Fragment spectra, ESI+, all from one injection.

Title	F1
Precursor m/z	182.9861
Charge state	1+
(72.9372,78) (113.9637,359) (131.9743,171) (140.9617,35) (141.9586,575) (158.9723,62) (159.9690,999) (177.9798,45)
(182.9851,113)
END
Reads as inorganic or metal-containing ion. Estimated probability 0.80. RT 38.1 min.

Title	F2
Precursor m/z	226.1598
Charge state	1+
(51.0511,44) (56.9213,49) (59.8904,53) (89.9559,62) (134.0969,555) [C9H12N+] (143.0432,40) (149.1201,107) [C10H15N+•] (164.8154,55)
(170.0968,999) [C12H12N+] (171.1000,106) (175.9591,58) (179.8694,48) (184.0665,52) (226.1594,346) [precursor]
END
Composition C16H20N+; not identified further. A better scan would help confirm this. Estimated probability 0.97. RT 25.9 min.

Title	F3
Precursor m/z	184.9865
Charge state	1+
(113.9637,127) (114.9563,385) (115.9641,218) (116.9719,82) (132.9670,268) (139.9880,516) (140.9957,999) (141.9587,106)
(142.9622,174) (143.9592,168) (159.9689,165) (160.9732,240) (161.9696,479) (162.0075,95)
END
Reads as inorganic or metal-containing ion. Estimated probability 0.80. RT 38.3 min.

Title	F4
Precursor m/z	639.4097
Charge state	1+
(243.1219,54) (271.1524,61) [C12H24NaO5+] (284.0666,140) (287.1471,107) [C12H24NaO6+] (347.1675,66) [C14H28NaO8+] (375.2004,182) [C16H32NaO8+] (389.7730,113) (419.2234,54)
(472.6657,53) (513.2682,216) [C24H42NaO10+] (514.2708,64) (553.2994,999) [C27H46NaO10+] (554.3032,278) (567.3176,49)
END
Tentative composition C33H60NaO10+. Estimated probability 0.67. RT 25.3 min.

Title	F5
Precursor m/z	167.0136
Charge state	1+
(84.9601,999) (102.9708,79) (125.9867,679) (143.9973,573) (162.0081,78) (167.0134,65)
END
Reads as inorganic or metal-containing ion. Estimated probability 0.80. RT 37.9 min.

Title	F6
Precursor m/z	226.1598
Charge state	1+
(89.9564,111) (97.0119,67) (99.0752,69) (125.9189,71) (134.0969,545) [C9H12N+] (137.9704,78) (139.1383,72) (149.1202,84)
(170.0968,999) [C12H12N+] (171.1002,132) (194.9371,73) (207.7539,107) (220.7928,73) (226.1596,347) [precursor]
END
Composition C16H20N+; not identified further. A better scan would help confirm this. Estimated probability 0.97. RT 25.8 min.

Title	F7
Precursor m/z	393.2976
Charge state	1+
(149.0237,366) (150.0270,172) (167.0348,49) (168.0371,43) (207.7533,43) (257.3207,50) (280.1621,59) (281.1726,999) [C14H26NaO4+]
(282.1763,93) (284.0661,133) (389.7805,84) (389.8080,62) (391.1775,43) (393.2996,63) [precursor]
END
[M+Na]+ of C22H42O4; a weak lead is Di(2-ethylhexyl) adipate, CCCCC(CC)COC(=O)CCCCC(=O)OCC(CC)CCCC or something close to it. A better scan would help confirm this. Estimated probability 0.58. RT 34.4 min.
Structure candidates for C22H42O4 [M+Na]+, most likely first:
Di(2-ethylhexyl) adipate, CCCCC(CC)COC(=O)CCCCC(=O)OCC(CC)CCCC (39%)
Dioctyl adipate, CCCCCCCCOC(=O)CCCCC(=O)OCCCCCCCC (4%)
other (57%)

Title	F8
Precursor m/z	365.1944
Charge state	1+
(125.9132,41) (190.2412,33) (196.1681,33) (230.9670,39) (257.3029,46) (267.7460,34) (284.0667,142) (309.1314,999) [C14H22NaO6+]
(310.1351,96) (316.0752,38) (323.2349,36)
END
C18H30NaO6+; most likely C18H30O6 as [M+Na]+. No structure assigned. A better scan would help confirm this. Estimated probability 0.70. RT 26.8 min.
Structure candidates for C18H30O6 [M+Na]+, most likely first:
tributyl (Z)-prop-1-ene-1,2,3-tricarboxylate, CCCCOC(=O)C=C(CC(=O)OCCCC)C(=O)OCCCC (24%)
tris(2-methylpropyl) (E)-prop-1-ene-1,2,3-tricarboxylate, CC(C)COC(=O)C=C(CC(=O)OCC(C)C)C(=O)OCC(C)C (12%)
other (64%)

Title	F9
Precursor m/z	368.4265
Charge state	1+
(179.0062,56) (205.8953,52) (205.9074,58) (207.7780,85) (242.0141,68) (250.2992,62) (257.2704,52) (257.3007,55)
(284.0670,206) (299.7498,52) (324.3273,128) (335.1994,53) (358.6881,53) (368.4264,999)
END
Tentative composition C25H54N+. A better scan would help confirm this. RT 30.8 min.

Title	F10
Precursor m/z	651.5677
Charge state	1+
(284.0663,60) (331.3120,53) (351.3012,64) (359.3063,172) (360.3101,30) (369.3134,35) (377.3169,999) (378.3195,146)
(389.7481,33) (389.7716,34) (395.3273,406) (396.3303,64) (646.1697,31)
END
Ranked ion formulas (unconfirmed): C39H75N2O5+ (score 0.09, explains 49%). RT 35.8 min.

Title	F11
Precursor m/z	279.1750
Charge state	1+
(114.8622,37) (133.0654,999) [C9H9O+] (207.7650,63) (230.8279,44)
END
Tentative composition C20H23O+. Estimated probability 0.62. RT 28.6 min.

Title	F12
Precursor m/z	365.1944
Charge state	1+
(94.9791,52) (207.7628,56) (207.9074,46) (213.0460,48) (231.9827,50) (235.0580,77) [C10H12NaO5+] (250.0156,61) (257.3243,68)
(258.1605,68) (284.0671,199) (309.1315,999) [C14H22NaO6+] (310.1352,69) (335.2001,65) (347.2625,47)
END
C18H30NaO6+; most likely C18H30O6 as [M+Na]+. No structure assigned. A better scan would help confirm this. Estimated probability 0.70. RT 26.7 min.
Structure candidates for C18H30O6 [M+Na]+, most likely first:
tributyl (Z)-prop-1-ene-1,2,3-tricarboxylate, CCCCOC(=O)C=C(CC(=O)OCCCC)C(=O)OCCCC (24%)
tris(2-methylpropyl) (E)-prop-1-ene-1,2,3-tricarboxylate, CC(C)COC(=O)C=C(CC(=O)OCC(C)C)C(=O)OCC(C)C (12%)
other (64%)

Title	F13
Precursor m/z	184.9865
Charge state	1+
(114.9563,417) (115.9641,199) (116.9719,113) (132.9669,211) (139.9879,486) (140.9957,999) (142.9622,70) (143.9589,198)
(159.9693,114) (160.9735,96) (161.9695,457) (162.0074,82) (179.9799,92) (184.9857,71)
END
Reads as inorganic or metal-containing ion. Estimated probability 0.80. RT 38.1 min.

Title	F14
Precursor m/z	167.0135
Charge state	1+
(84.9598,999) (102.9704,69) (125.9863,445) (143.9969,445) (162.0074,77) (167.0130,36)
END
Reads as inorganic or metal-containing ion. Estimated probability 0.80. RT 38.7 min.

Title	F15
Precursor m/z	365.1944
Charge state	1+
(108.9629,44) (125.9053,52) (141.9401,44) (154.1138,44) (190.2142,44) (249.8432,44) (284.0671,159) (309.1315,999) [C14H22NaO6+]
(310.1342,111) (317.3746,44) (321.6695,45) (322.8834,46) (332.7808,45) (335.1671,49)
END
C18H30NaO6+; most likely C18H30O6 as [M+Na]+. No structure assigned. A better scan would help confirm this. Estimated probability 0.70. RT 26.9 min.
Structure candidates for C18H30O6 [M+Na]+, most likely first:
tributyl (Z)-prop-1-ene-1,2,3-tricarboxylate, CCCCOC(=O)C=C(CC(=O)OCCCC)C(=O)OCCCC (24%)
tris(2-methylpropyl) (E)-prop-1-ene-1,2,3-tricarboxylate, CC(C)COC(=O)C=C(CC(=O)OCC(C)C)C(=O)OCC(C)C (12%)
other (64%)

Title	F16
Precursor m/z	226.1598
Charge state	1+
(55.8940,36) (64.9994,35) (89.9551,77) (90.9770,61) (95.9752,37) (105.1275,41) (118.0047,36) (134.0970,526) [C9H12N+]
(148.1132,47) [C10H14N+] (149.1201,112) [C10H15N+•] (158.9648,61) (170.0969,999) [C12H12N+] (171.1003,137) (226.1595,401) [precursor]
END
Composition C16H20N+; not identified further. A better scan would help confirm this. Estimated probability 0.97. RT 25.9 min.

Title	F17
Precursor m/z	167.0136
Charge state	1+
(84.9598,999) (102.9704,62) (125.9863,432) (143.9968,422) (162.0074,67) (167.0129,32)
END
Reads as inorganic or metal-containing ion. Estimated probability 0.80. RT 38.8 min.

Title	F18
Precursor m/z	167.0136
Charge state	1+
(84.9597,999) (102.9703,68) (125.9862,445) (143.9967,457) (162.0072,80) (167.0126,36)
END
Reads as inorganic or metal-containing ion. Estimated probability 0.80. RT 38.6 min.

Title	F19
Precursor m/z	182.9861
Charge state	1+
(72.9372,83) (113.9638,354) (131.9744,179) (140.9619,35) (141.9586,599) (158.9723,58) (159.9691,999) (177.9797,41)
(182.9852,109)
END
Reads as inorganic or metal-containing ion. Estimated probability 0.80. RT 38.1 min.

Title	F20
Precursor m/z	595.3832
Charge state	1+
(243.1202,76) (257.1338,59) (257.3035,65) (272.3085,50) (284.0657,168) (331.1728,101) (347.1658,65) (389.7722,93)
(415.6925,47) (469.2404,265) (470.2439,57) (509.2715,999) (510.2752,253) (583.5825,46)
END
Ranked ion formulas (unconfirmed): C37H55O4S+ (score 0.41, explains 49%). RT 25.4 min.

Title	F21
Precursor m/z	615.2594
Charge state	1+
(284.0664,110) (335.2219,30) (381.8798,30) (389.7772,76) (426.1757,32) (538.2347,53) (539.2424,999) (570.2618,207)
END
Ranked ion formulas (unconfirmed): C29H44O12P+ (score 0.11, explains 59%). RT 32.3 min.

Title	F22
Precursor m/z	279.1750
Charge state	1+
(71.0376,34) (73.0362,41) (77.9601,32) (80.9270,34) (89.9564,51) (90.9168,35) (107.9826,37) (133.0654,999) [C9H9O+]
(134.0686,46) (144.8130,39) (207.7630,71) (237.7439,42) (245.7261,34) (257.2730,39)
END
Tentative composition C20H23O+. A better scan would help confirm this. Estimated probability 0.79. RT 28.4 min.

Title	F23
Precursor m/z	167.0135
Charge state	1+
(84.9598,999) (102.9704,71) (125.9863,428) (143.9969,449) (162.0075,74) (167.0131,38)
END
Reads as inorganic or metal-containing ion. Estimated probability 0.80. RT 38.4 min.

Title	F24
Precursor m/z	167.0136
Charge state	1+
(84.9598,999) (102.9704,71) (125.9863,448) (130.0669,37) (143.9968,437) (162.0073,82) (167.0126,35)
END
Reads as inorganic or metal-containing ion. Estimated probability 0.80. RT 38.6 min.

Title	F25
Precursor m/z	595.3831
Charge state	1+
(243.1197,105) (250.0038,49) (257.2955,52) (284.0658,148) (331.1734,144) [C14H28NaO7+] (347.1663,65) (375.1966,66) (389.7594,86)
(418.6973,56) (469.2406,318) [C22H38NaO9+] (470.2430,77) (509.2713,999) [C25H42NaO9+] (510.2746,256) (523.2882,61) [C26H44NaO9+]
END
Tentative composition C31H56NaO9+. Estimated probability 0.69. RT 25.4 min.
Structure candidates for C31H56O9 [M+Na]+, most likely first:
CCCCCCC(C)(C)c1ccc(OCCOCCOCCOCCOCCOCCOCCOCCO)cc1 (5%)
CCC(C)(C)CC(C)(C)c1ccc(OCCOCCOCCOCCOCCOCCOCCOCCO)cc1 (in silico) (5%)
other (90%)

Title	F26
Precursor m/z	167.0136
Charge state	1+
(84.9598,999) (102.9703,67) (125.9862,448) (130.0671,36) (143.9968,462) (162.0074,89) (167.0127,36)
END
Reads as inorganic or metal-containing ion. Estimated probability 0.80. RT 38.6 min.

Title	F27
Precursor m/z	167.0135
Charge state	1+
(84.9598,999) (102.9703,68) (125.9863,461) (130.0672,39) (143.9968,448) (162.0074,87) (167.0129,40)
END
Reads as inorganic or metal-containing ion. Estimated probability 0.80. RT 38.7 min.

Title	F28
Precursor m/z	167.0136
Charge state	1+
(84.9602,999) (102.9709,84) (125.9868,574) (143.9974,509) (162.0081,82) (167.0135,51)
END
Reads as inorganic or metal-containing ion. Estimated probability 0.80. RT 37.9 min.

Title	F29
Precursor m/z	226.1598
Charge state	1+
(65.8846,56) (84.9149,62) (89.9563,104) (90.9770,124) (132.8802,70) (134.0969,468) [C9H12N+] (149.1209,95) (158.9646,92)
(170.0968,999) [C12H12N+] (171.1008,84) (178.2055,64) (201.9334,75) (221.1817,85) (226.1594,212) [precursor]
END
Tentative composition C16H20N+. The call may need more than this one scan. Estimated probability 0.84. RT 25.9 min.

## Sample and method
Organism listed for the study: Actinobacteria
Title: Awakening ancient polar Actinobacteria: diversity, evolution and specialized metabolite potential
